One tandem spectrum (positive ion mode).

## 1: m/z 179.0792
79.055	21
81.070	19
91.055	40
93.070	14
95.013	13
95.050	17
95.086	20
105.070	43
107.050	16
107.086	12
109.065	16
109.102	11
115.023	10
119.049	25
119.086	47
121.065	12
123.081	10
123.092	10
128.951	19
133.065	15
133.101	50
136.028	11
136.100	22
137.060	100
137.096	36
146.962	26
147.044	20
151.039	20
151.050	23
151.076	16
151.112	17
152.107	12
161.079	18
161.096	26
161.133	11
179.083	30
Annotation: By mass alone: 123.092 C7H11N2+, 109.065 C7H9O+, 95.050 C6H7O+, 81.070 C6H9+, 79.055 C6H7+. No confident formula. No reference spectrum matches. Retention 516 s.

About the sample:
Source: Streptomyces clavuligerus
MS platform: Q Exactive
Study design: Streptomyces species, including clavulanic acid producers, were grown on solid media and extracted with methanol (M) or PBS. Extracts were compared by untargeted LC-MS/MS to link metabolites to biosynthetic gene clusters. Runs include overexpression and knockout strains versus wild type, several media, environmental samples, media controls and blanks.
Extract: methanol
Genotype: nocE overexpression
Study: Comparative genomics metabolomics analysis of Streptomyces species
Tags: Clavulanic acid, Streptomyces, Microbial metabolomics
